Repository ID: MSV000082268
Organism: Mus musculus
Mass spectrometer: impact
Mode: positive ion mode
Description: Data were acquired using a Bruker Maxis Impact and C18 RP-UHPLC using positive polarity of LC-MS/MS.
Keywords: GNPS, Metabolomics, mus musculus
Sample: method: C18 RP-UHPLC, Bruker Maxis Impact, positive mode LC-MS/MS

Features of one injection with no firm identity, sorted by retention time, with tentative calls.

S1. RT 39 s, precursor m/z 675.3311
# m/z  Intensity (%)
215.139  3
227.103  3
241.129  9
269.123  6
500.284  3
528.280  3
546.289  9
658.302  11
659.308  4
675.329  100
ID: Ion C27H47N8O12+, likely [M+H]+ of C27H46N8O12; structure open. Class: Polypeptides.
Peaks: 675.329 C27H47N8O12+ precursor; 658.302 C27H44N7O12+; 546.289 C22H40N7O9+; 215.139 C10H19N2O3+
Structure candidates for C27H46N8O12 [M+H]+, most likely first: CC(C)CC(NC(=O)C(CCC(=O)O)NC(=O)C(N)CCCN=C(N)N)C(=O)NC(CCC(=O)O)C(=O)NC(CCC(=O)O)C(=O)O: 0.16; CCC(C)C(NC(=O)C(CCC(=O)O)NC(=O)C(N)CCCNC(=N)N)C(=O)NC(CCC(=O)O)C(=O)NC(CCC(=O)O)C(=O)O (in silico): 0.05; other: 0.79

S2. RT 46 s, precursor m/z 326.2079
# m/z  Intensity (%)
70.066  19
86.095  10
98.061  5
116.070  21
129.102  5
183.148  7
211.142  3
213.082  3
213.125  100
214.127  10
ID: [M+H]+ of C16H27N3O4; a weak lead is Ile-Pro-Pro, CCC(C)C(N)C(=O)N1CCCC1C(=O)N1CCCC1C(=O)O or something close to it. Class: Polypeptides.
Peaks: 213.125 C10H17N2O3+; 183.148 C10H19N2O+; 116.070 C5H10NO2+; 98.061 C5H8NO+; 70.066 C4H8N+
Structure candidates for C16H27N3O4 [M+H]+, most likely first: Ile-Pro-Pro, CCC(C)C(N)C(=O)N1CCCC1C(=O)N1CCCC1C(=O)O: 0.34; Leu-Pro-Pro, CC(C)CC(N)C(=O)N1CCCC1C(=O)N1CCCC1C(=O)O: 0.30; other: 0.36

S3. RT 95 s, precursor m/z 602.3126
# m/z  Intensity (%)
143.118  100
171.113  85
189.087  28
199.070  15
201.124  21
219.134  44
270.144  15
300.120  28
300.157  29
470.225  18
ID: No confident match or formula.

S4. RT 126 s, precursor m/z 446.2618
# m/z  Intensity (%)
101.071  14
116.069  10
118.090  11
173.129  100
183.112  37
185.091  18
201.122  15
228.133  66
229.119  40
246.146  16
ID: Ion C19H36N5O7+, likely [M+H]+ of C19H35N5O7; structure open.
Peaks: 246.146 C10H20N3O4+; 229.119 C10H17N2O4+; 228.133 C10H18N3O3+; 183.112 C9H15N2O2+; 173.129 C8H17N2O2+; 101.071 C4H9N2O+

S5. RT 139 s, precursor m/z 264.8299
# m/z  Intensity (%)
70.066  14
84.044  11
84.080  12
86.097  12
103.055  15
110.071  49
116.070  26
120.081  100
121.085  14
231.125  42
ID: Unknown.

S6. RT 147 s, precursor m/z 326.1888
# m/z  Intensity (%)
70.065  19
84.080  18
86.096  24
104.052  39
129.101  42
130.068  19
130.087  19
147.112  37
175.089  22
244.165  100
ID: Fragments with one fitting formula: 147.112 C6H15N2O2+, 86.096 C5H12N+, 84.080 C5H10N+, 70.065 C4H8N+.

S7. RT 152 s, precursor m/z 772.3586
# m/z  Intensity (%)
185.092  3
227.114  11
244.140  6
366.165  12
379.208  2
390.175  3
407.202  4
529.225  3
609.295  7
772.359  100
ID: Best ion formula, uncertain: C35H50N9O11+. This scan alone may not settle the call.
Peaks: 772.359 C35H50N9O11+ precursor; 244.140 C9H18N5O3+; 185.092 C8H13N2O3+
Structure candidates for C35H49N9O11 [M+H]+, most likely first: N=C(N)NCCCC(NC(=O)C(N)CO)C(=O)NC(Cc1ccc(O)cc1)C(=O)N1CCCC1C(=O)NC(CO)C(=O)NC(Cc1ccc(O)cc1)C(=O)O (in silico): 0.14; other: 0.86

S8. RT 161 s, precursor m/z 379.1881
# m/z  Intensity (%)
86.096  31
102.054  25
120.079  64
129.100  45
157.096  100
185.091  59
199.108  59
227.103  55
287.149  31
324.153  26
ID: Fragments with one fitting formula: 102.054 C4H8NO2+, 86.096 C5H12N+. Formula candidates: C19H27N2O6+ 0.22.

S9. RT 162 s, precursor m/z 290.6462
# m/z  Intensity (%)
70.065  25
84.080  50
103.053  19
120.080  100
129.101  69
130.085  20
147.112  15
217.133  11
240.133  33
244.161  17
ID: Fragments with one fitting formula: 84.080 C5H10N+, 70.065 C4H8N+.

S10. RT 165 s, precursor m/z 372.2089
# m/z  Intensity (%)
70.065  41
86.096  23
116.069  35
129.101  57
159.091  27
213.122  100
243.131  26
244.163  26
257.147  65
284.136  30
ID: Fragments with one fitting formula: 116.069 C5H10NO2+, 86.096 C5H12N+, 70.065 C4H8N+.

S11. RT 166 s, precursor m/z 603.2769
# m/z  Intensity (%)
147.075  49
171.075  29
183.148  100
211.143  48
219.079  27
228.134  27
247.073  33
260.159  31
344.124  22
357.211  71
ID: Ion C25H43N6O9S+, likely [M+H]+ of C25H42N6O9S; structure open. This scan alone may not settle the call.
Peaks: 228.134 C10H18N3O3+

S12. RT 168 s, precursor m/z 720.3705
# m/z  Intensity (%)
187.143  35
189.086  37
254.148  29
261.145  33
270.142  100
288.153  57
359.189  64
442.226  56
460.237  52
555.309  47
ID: Not annotated.

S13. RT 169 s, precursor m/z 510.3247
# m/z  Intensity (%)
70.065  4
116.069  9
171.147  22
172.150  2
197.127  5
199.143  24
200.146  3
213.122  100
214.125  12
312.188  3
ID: Likely CC(C)C(N)C(=O)NC(C(=O)NC(C(=O)N1CCCC1C(=O)N1CCCC1C(=O)O)C(C)C)C(C)C or a close isomer (C25H43N5O6, [M+H]+). Class: Polypeptides.
Peaks: 197.127 C5H17N4O4+
Structure candidates for C25H43N5O6 [M+H]+, most likely first: CC(C)C(N)C(=O)NC(C(=O)NC(C(=O)N1CCCC1C(=O)N1CCCC1C(=O)O)C(C)C)C(C)C: 0.78; other: 0.22

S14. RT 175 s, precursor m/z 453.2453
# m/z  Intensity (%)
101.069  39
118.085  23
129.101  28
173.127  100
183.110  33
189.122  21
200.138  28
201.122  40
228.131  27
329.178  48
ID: Unassigned.

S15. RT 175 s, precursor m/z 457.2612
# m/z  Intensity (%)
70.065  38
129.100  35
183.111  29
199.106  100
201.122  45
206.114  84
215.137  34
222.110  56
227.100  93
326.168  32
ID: Fragments with one fitting formula: 70.065 C4H8N+.

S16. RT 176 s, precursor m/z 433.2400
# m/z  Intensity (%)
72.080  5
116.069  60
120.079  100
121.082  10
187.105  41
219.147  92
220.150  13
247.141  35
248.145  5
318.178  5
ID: Best ion formula, uncertain: C20H37N2O6S+. The call may need more than this one scan.
Peaks: 72.080 C4H10N+

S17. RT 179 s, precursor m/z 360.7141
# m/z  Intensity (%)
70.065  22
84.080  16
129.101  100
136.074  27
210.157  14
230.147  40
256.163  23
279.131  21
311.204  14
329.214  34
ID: Fragments with one fitting formula: 84.080 C5H10N+, 70.065 C4H8N+.

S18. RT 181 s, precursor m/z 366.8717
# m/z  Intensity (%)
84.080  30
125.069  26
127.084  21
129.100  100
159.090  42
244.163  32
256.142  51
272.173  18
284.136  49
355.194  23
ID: Fragments with one fitting formula: 84.080 C5H10N+.

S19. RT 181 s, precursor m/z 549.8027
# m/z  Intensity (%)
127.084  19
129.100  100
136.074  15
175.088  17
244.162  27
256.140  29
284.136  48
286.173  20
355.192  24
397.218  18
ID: Unassigned.

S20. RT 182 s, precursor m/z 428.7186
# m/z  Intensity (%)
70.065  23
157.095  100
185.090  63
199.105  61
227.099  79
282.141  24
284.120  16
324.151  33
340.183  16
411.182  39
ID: Fragments with one fitting formula: 70.065 C4H8N+.

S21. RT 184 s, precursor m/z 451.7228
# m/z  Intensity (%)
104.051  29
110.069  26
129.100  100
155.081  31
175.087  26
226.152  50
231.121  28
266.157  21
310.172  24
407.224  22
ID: Not annotated.

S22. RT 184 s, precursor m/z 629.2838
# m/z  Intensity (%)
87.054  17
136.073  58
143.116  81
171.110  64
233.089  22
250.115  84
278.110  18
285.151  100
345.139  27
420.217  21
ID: Fragments with one fitting formula: 87.054 C3H7N2O+.

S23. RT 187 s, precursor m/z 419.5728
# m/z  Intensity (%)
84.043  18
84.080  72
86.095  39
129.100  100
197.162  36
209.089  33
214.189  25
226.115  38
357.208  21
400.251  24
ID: Fragments with one fitting formula: 86.095 C5H12N+, 84.080 C5H10N+.

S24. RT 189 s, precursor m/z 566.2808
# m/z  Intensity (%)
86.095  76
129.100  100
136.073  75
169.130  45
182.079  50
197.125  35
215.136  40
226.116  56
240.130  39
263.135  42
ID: Fragments with one fitting formula: 86.095 C5H12N+.

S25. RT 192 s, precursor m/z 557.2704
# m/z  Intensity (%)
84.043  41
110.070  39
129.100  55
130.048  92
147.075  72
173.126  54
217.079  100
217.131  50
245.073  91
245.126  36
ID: No annotation.

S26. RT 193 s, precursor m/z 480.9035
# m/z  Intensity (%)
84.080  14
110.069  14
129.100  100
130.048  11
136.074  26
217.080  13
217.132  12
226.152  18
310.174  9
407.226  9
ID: Fragments with one fitting formula: 84.080 C5H10N+.

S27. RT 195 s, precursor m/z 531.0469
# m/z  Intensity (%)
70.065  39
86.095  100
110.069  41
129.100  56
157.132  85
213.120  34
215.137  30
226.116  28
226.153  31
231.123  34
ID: Fragments with one fitting formula: 86.095 C5H12N+, 70.065 C4H8N+.

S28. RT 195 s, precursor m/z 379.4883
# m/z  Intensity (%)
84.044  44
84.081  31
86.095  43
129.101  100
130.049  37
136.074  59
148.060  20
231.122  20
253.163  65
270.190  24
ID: Fragments with one fitting formula: 86.095 C5H12N+, 84.081 C5H10N+, 84.044 C4H6NO+.

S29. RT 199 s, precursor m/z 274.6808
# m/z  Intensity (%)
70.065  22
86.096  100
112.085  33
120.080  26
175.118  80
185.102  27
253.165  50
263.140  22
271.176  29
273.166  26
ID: Fragments with one fitting formula: 70.065 C4H8N+.

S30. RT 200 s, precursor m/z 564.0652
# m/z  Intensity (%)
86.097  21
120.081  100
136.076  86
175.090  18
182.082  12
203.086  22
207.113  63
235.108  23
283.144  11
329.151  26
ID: Fragments with one fitting formula: 120.081 C8H10N+, 86.097 C5H12N+.

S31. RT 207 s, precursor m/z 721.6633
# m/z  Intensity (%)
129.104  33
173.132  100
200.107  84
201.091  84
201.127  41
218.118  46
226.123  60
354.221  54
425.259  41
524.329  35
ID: Formula candidates: C48H85N2O2+ 0.10.

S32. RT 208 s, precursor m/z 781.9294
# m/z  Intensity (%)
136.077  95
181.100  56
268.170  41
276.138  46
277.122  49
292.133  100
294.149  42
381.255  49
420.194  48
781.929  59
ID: Unassigned.

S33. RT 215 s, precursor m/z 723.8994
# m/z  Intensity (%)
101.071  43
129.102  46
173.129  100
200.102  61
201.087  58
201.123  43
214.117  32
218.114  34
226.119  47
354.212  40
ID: Fragments with one fitting formula: 101.071 C4H9N2O+.

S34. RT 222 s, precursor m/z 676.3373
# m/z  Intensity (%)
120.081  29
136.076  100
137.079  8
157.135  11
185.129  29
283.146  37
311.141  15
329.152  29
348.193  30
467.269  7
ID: Best ion formula, uncertain: C34H47N5NaO8+. This ion alone may not settle the call.
Peaks: 157.135 C8H17N2O+; 136.076 C8H10NO+; 120.081 C8H10N+
